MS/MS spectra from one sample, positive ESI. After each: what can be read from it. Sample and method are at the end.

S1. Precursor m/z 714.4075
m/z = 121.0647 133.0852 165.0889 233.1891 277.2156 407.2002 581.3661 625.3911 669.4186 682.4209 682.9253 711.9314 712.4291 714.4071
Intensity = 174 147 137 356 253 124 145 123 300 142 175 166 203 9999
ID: Low-mass fragments fit 121.0647 C8H9O+. It comes off at 532 s.

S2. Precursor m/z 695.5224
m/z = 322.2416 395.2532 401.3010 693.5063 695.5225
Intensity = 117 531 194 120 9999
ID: Ion formula probably C42H72NaO6+. Confidence 0.90. It comes off at 560 s.
Assigned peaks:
- 695.5225: C42H72NaO6+ (precursor)
- 401.3010: C24H42NaO3+
- 395.2532: C24H36NaO3+
Chance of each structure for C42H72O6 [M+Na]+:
- 0.07 CCCCCCCCC=CCCCCCCCC(=O)OC1CCC2(C)C(C1)CC(O)C1C2CC(O)C2(C)C(C(C)CCC(=O)O)CCC12
- 0.06 CCCCCCCCC=CCCCCCCCC(=O)OC1CC2C(CCC3CC(O)CC(O)C32C)C2CCC(C(C)CCC(=O)O)C12C (in silico)
- 0.03 CCCCCCCCC=CCCCCCCCC(=O)OC1CC2C(CCC3CC(O)CCC32C)C2C(O)CC(C(C)CCC(=O)O)C12C (in silico)
- 0.84 none of these

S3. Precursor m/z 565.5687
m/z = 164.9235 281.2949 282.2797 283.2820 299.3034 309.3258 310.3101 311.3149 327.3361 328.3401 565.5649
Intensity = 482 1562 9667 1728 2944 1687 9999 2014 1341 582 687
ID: Ion formula probably C36H73N2O2+. The call may need more than this one scan. Confidence 0.69. It comes off at 560 s.
Assigned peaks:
- 565.5649: C36H73N2O2+ (precursor)
- 327.3361: C20H43N2O+
- 310.3101: C20H40NO+
- 309.3258: C20H41N2+
- 299.3034: C18H39N2O+
- 281.2949: C18H37N2+
Chance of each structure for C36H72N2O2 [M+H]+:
- 0.10 N-[2-(hexadecanoylamino)ethyl]octadecanamide, CCCCCCCCCCCCCCCCCC(=O)NCCNC(=O)CCCCCCCCCCCCCCC
- 0.04 CCCCCCCCCCCCCCCC(=O)NCCN(CC)C(=O)CCCCCCCCCCCCCCC (in silico)
- 0.86 none of these

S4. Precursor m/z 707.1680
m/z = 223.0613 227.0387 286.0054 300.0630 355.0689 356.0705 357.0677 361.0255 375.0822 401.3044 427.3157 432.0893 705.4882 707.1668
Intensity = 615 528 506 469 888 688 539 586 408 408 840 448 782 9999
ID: Likely siloxane background ion. A better scan would help confirm this. Confidence 0.93. It comes off at 558 s.

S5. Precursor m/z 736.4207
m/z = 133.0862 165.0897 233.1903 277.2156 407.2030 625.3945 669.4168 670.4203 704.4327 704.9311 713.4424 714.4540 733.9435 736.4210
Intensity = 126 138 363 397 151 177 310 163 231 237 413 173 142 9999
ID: Low-mass fragments fit 133.0862 C6H13O3+. Possible markers: 133.0862 (polyethylene glycol unit). It comes off at 532 s.

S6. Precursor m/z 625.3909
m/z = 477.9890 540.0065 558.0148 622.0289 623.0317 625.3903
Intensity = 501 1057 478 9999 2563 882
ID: Ion formula probably C32H58NaO10+. This ion alone may not settle the call. Much of the strong signal is not assigned to this ion. It comes off at 524 s.

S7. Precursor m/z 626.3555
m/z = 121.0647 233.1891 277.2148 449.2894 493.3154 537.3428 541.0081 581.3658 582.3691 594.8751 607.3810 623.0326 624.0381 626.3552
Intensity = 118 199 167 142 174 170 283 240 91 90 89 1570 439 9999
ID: Ion formula probably C32H52NO11+. A better scan would help confirm this. It comes off at 539 s.

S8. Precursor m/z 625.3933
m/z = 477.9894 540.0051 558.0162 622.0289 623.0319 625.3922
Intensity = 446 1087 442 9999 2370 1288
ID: Ion formula probably C32H58NaO10+. This ion alone may not settle the call. Much of the strong signal is not assigned to this ion. It comes off at 564 s.

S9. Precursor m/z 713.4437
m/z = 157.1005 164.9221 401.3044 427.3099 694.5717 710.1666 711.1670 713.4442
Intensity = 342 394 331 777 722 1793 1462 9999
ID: Ion formula probably C36H66NaO12+. This ion alone may not settle the call. It comes off at 558 s.

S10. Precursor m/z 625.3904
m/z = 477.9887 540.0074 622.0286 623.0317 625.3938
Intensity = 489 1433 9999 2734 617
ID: Ion formula probably C32H58NaO10+. This ion alone may not settle the call. Much of the strong signal is not assigned to this ion. It comes off at 526 s.

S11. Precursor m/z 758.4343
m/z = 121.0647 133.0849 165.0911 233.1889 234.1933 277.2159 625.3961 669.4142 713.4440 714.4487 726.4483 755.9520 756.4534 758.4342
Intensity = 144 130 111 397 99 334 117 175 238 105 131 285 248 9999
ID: Low-mass fragments fit 165.0911 C10H13O2+, 121.0647 C8H9O+. It comes off at 529 s.

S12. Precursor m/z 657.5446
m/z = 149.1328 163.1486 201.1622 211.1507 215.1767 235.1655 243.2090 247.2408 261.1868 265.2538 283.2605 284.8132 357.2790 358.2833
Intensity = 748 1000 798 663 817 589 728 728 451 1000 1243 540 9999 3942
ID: Likely formula C42H72O5 ([M+H]+, ion C42H73O5+). Likely class: Steroids and steroid derivatives. A better scan would help confirm this. Confidence 0.80. It comes off at 565 s.
Assigned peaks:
- 357.2790: C24H37O2+
- 247.2408: C18H31+
- 243.2090: C18H27+
- 201.1622: C15H21+
- 163.1486: C12H19+
- 149.1328: C11H17+
Chance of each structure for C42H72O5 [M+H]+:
- 0.23 CCCCCCCCC=CCCCCCCCC(=O)OC1CCC2(C)C(CCC3C2CC(O)C2(C)C(C(C)CCC(=O)O)CCC32)C1
- 0.06 CCCCCCCCC=CCCCCCCCC(=O)OC1CCC2(C)C(C1)CC(O)C1C2CCC2(C)C(C(C)CCC(=O)O)CCC12 (in silico)
- 0.03 CCCCCCCCC=CCCCCCCCC(=O)OC1CC2CC(O)CCC2(C)C2CCC3(C)C(C(C)CCC(=O)O)CCC3C12
- 0.68 none of these

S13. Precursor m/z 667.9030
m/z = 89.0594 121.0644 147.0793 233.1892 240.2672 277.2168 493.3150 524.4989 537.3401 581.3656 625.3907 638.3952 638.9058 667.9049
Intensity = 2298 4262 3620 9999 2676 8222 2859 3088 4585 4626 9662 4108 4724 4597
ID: Low-mass fragments fit 121.0644 C8H9O+, 89.0594 C4H9O2+. Possible markers: 89.0594 (polyethylene glycol unit). It comes off at 536 s.

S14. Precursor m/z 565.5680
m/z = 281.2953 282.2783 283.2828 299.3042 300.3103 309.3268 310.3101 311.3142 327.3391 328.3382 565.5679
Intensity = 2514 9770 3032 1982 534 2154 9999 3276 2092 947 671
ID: Likely N-[2-(hexadecanoylamino)ethyl]octadecanamide, CCCCCCCCCCCCCCCCCC(=O)NCCNC(=O)CCCCCCCCCCCCCCC or a close isomer (C36H72N2O2, [M+H]+). Likely class: Fatty Acyls. Confidence 0.73. It comes off at 562 s.
Assigned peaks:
- 565.5679: C36H73N2O2+ (precursor)
- 310.3101: C20H40NO+
- 309.3268: C20H41N2+
- 299.3042: C18H39N2O+
- 282.2783: C18H36NO+
- 281.2953: C18H37N2+
Chance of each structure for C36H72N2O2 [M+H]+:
- 0.73 N-[2-(hexadecanoylamino)ethyl]octadecanamide, CCCCCCCCCCCCCCCCCC(=O)NCCNC(=O)CCCCCCCCCCCCCCC
- 0.27 none of these

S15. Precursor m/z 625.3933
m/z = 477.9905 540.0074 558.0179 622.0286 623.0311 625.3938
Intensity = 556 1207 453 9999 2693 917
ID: Ion formula probably C32H58NaO10+. This ion alone may not settle the call. Much of the strong signal is not assigned to this ion. It comes off at 551 s.

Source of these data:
Organism or sample type: Homo sapiens
Acquired on: maXis
Preparation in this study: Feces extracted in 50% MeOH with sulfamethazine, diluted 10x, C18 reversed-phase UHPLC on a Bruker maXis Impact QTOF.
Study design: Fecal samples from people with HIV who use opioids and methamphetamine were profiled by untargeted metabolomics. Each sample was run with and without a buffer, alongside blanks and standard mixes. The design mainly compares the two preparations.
This injection: extract: 50% methanol; material: feces; method: C18 RP-UHPLC, Bruker maXis Impact; clinical group: HIV infection with opioid and methamphetamine addiction; treatment: with buffer
Study: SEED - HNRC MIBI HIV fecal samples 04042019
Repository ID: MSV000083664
